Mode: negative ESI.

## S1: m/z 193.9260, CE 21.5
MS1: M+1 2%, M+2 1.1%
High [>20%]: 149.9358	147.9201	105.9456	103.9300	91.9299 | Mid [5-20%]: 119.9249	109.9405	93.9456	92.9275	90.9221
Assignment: Reads as inorganic or metal-containing ion. (p = 0.80). Retention time: 8.2 min.

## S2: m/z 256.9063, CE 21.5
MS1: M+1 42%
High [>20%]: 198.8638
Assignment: Reads as inorganic or metal-containing ion. This scan alone may not settle the call. (p = 0.78). Retention time: 8.2 min.

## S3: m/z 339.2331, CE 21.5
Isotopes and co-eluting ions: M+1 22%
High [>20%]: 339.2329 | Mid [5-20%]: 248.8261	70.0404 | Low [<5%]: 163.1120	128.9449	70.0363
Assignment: The ion is C23H31O2-. This scan alone may not settle the call. Retention time: 8.2 min.

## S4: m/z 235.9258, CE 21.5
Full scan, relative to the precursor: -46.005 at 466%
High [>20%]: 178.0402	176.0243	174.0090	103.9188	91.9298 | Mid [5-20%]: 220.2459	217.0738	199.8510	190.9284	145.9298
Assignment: Reads as inorganic or metal-containing ion. This scan alone may not settle the call. (p = 0.78). Retention time: 8.2 min.

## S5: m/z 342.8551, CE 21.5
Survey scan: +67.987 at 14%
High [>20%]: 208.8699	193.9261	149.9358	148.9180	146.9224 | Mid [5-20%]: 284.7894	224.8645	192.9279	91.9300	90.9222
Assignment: Reads as inorganic or metal-containing ion. (p = 0.80). Retention time: 8.2 min.

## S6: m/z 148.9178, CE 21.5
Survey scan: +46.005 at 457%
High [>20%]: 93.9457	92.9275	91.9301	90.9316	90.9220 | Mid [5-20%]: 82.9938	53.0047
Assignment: Reads as inorganic or metal-containing ion. (p = 0.80). Retention time: 8.2 min.

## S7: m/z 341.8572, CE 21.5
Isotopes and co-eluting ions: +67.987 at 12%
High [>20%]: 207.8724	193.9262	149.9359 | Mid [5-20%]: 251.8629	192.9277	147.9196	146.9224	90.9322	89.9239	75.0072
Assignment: Reads as inorganic or metal-containing ion. (p = 0.80). Retention time: 8.2 min.

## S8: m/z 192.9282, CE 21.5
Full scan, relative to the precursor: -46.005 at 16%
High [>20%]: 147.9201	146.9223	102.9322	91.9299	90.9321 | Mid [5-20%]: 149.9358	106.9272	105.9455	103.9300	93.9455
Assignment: Reads as inorganic or metal-containing ion. (p = 0.80). Retention time: 8.2 min.

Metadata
Organism or sample type: Solanum lycopersicum
Acquired on: Thermo Q Exactive Plus Orbitrap
Run details: strain: Moneymaker; method: C30 reversed phase, negative mode; material: roots; extract: isopropanol/chloroform/methanol lipid extraction; treatment: control (no waterlogging); chromatography: Reversed phase; Thermo Accucore C30 (150 x 2.1mm,2.6um)
Title: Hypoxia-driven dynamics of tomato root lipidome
